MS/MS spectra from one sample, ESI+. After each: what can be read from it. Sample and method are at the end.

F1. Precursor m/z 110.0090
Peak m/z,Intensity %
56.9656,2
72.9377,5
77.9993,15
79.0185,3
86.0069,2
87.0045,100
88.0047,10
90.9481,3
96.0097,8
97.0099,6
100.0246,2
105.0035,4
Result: Reads as magnesium adduct ion (MgC3H4NO2+). Elutes at 2.1 min.

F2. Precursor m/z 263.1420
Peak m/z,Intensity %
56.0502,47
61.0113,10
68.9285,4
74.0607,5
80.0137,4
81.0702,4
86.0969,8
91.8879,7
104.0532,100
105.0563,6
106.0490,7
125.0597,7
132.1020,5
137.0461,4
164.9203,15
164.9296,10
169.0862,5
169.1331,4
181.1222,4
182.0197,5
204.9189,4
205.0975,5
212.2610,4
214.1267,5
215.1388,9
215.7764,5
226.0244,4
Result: C11H23N2O3S+; most likely C11H22N2O3S as [M+H]+. No structure assigned. Class: Carboxylic acids and derivatives. Elutes at 1.9 min.
Chance of each structure for C11H22N2O3S [M+H]+: methionylisoleucine, CCC(C)C(NC(=O)C(N)CCSC)C(=O)O (0.30) | Met-Leu, CSCCC(N)C(=O)NC(CC(C)C)C(=O)O (0.17) | none of these (0.53)
Assigned peaks: 56.0502 C3H6N+ | 61.0113 C2H5S+ | 74.0607 C3H8NO+ loss of C8H15NO2S | 80.0137 C4H2NO+ loss of C7H21NO2S | 86.0969 C5H12N+ loss of C6H11NO3S | 104.0532 C4H10NS+ loss of C7H13NO3 | 106.0490 C3H8NO3+ loss of C8H15NS | 125.0597 C7H9O2+ loss of C4H14N2OS | 132.1020 C6H14NO2+ loss of C5H9NOS | 169.0862 C9H13O3+ loss of C2H10N2S | 169.1331 C9H17N2O+ loss of C2H6O2S | 181.1222 C11H17O2+ loss of H6N2OS | 215.1388 C10H19N2O3+ loss of CH4S

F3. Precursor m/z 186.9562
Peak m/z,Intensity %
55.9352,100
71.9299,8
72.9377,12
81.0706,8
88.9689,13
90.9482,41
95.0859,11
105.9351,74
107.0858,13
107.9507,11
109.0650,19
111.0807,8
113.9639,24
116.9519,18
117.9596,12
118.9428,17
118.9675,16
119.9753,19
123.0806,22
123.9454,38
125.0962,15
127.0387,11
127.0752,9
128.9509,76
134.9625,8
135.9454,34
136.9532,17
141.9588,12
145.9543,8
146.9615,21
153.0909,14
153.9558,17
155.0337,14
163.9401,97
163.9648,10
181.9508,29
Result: Likely inorganic or metal-containing ion. Elutes at 2.0 min.

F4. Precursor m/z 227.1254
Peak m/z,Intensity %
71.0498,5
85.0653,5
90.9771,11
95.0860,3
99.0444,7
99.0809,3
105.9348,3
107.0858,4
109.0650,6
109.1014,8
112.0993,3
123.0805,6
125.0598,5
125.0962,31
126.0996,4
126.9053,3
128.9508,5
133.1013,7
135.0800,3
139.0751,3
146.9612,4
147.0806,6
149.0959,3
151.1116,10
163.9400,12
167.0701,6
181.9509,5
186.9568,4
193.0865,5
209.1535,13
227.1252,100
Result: Ion formula probably C10H20NaO4+. The call may need more than this one scan. Elutes at 2.0 min.
Assigned peaks: 71.0498 C4H7O+ loss of C6H13NaO3 | 85.0653 C5H9O+ loss of C5H11NaO3 | 95.0860 C7H11+ loss of C3H9NaO4 | 99.0444 C5H7O2+ loss of C5H13NaO2 | 99.0809 C6H11O+ loss of C4H9NaO3 | 107.0858 C8H11+ loss of C2H9NaO4 | 109.0650 C7H9O+ loss of C3H11NaO3 | 109.1014 C8H13+ loss of C2H7NaO4 | 123.0805 C8H11O+ loss of C2H9NaO3 | 125.0598 C7H9O2+ loss of C3H11NaO2 | 125.0962 C8H13O+ loss of C2H7NaO3 | 133.1013 C10H13+ loss of H7NaO4 | 135.0800 C9H11O+ loss of CH9NaO3 | 139.0751 C8H11O2+ loss of C2H9NaO2 | 149.0959 C10H13O+ loss of H7NaO3 | 151.1116 C10H15O+ loss of H5NaO3 | 227.1252 precursor

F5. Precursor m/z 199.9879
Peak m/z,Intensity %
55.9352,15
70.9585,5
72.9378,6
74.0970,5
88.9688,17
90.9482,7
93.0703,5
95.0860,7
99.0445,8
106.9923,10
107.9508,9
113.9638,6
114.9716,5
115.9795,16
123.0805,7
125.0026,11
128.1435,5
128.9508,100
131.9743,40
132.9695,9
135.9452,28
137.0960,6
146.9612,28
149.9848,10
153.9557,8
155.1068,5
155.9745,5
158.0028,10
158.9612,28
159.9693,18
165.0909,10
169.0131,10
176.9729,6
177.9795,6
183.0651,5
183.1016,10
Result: Likely inorganic or metal-containing ion. Elutes at 2.0 min.

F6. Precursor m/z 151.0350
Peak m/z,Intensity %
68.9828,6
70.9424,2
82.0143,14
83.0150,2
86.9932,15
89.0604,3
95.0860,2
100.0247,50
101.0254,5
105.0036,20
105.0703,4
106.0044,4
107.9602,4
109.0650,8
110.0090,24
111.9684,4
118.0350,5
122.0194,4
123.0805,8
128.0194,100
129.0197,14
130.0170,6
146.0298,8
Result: Reads as magnesium adduct ion (MgC5H7N2O2+). Elutes at 1.8 min.

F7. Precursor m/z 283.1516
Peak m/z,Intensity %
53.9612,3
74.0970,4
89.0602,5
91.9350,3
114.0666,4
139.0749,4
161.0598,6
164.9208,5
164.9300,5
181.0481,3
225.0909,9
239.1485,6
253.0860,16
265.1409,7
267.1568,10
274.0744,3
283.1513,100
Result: Ion formula probably C13H24NaO5+. A better scan would help confirm this. Elutes at 2.0 min.

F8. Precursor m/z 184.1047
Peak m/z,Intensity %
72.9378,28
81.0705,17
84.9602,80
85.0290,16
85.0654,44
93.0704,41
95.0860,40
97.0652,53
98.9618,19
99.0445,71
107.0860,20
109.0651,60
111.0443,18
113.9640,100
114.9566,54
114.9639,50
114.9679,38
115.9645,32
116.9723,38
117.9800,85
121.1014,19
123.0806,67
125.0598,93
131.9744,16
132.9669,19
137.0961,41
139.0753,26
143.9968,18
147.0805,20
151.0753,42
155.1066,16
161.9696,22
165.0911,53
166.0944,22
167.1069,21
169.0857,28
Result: C10H15O3+; most likely C10H14O3 as [M+H]+. No structure assigned. The selected precursor is its M+1 isotope peak. Elutes at 1.8 min.

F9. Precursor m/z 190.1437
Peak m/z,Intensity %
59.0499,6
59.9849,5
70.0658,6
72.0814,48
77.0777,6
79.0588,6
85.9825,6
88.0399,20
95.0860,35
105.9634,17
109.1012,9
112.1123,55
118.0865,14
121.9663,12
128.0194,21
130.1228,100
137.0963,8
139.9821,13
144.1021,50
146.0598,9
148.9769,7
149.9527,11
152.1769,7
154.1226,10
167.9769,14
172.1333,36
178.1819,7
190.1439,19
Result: C9H20NO3+; most likely C9H19NO3 as [M+H]+. No structure assigned. Class: Carboxylic acids and derivatives. Elutes at 1.9 min.
Assigned peaks: 59.0499 C3H7O+ loss of C6H13NO2 | 70.0658 C4H8N+ loss of C5H12O3 | 72.0814 C4H10N+ loss of C5H10O3 | 88.0399 C3H6NO2+ loss of C6H14O | 95.0860 C7H11+ loss of C2H9NO3 | 109.1012 C8H13+ loss of CH7NO3 | 112.1123 C7H14N+ loss of C2H6O3 | 118.0865 C5H12NO2+ loss of C4H8O | 130.1228 C7H16NO+ loss of C2H4O2 | 137.0963 C9H13O+ loss of 2 H2O + NH3 | 144.1021 C7H14NO2+ loss of C2H6O | 154.1226 C9H16NO+ loss of 2 H2O | 172.1333 C9H18NO2+ loss of H2O | 190.1439 precursor

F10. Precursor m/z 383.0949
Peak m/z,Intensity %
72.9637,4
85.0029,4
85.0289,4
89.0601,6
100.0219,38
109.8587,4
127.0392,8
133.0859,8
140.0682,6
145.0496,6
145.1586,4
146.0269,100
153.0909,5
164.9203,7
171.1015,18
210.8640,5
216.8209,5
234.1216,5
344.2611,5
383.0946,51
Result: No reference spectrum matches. No confident formula. Low-mass fragments fit 171.1015 C9H15O3+, 145.0496 C6H9O4+, 133.0859 C6H13O3+, 127.0392 C6H7O3+, 89.0601 C4H9O2+. Elutes at 1.9 min.

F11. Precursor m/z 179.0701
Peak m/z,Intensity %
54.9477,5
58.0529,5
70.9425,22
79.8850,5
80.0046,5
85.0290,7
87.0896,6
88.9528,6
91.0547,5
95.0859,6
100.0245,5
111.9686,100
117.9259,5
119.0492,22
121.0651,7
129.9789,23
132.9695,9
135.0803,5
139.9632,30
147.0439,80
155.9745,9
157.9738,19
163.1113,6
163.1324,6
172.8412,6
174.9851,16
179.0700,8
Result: Ion formula probably C10H11O3+. Much of the strong signal is not assigned to this ion. Elutes at 2.0 min.

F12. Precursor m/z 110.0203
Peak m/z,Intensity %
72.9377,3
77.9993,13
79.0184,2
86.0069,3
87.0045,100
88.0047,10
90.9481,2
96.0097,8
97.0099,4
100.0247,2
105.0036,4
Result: Reads as magnesium adduct ion (MgC2H4N3O+). A better scan would help confirm this. Elutes at 2.0 min.

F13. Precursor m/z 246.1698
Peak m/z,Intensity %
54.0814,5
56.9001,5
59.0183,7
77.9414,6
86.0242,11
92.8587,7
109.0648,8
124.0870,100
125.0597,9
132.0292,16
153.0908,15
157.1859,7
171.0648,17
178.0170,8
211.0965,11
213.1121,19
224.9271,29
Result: Ion formula C12H24NO4+; adduct and structure open. A better scan would help confirm this. Elutes at 2.0 min.

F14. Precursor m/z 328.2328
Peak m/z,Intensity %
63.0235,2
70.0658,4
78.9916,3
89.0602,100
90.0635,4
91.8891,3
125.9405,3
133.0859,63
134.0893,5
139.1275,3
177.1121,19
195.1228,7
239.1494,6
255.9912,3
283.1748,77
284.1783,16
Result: Tentatively CCOCCOCCOCCOCCOCCOCCO (C14H30O7, [M+NH4]+). Class: Organooxygen compounds. Elutes at 1.9 min.
Chance of each structure for C14H30O7 [M+NH4]+: CCOCCOCCOCCOCCOCCOCCO (0.62) | none of these (0.38)
Assigned peaks: 89.0602 C4H9O2+ | 133.0859 C6H13O3+ loss of C8H21NO4 | 177.1121 C8H17O4+ loss of C6H17NO3 | 195.1228 C8H19O5+ loss of C6H15NO2 | 239.1494 C10H23O6+ loss of C4H11NO | 283.1748 C12H27O7+ loss of C2H7N

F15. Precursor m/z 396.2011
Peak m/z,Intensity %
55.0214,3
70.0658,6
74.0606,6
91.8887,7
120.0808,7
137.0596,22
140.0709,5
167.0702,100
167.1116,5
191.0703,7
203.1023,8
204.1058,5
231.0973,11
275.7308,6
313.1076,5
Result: C20H30NO7+; most likely C20H26O7 as [M+NH4]+. No structure assigned. Elutes at 2.0 min.
Assigned peaks: 137.0596 C8H9O2+ | 167.0702 C9H11O3+ | 191.0703 C11H11O3+

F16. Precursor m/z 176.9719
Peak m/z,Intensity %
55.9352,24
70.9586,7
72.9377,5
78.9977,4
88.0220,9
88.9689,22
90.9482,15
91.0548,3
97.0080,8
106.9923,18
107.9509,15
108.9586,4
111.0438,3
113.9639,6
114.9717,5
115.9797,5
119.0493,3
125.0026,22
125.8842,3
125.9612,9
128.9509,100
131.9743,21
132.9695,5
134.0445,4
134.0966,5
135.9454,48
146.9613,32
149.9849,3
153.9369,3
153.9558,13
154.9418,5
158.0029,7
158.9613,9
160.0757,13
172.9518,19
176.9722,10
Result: Likely inorganic or metal-containing ion. Elutes at 1.9 min.

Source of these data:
Source: Homo sapiens
MS platform: Q Exactive
Study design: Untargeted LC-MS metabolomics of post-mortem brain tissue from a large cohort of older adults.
Material: brain tissue
Title: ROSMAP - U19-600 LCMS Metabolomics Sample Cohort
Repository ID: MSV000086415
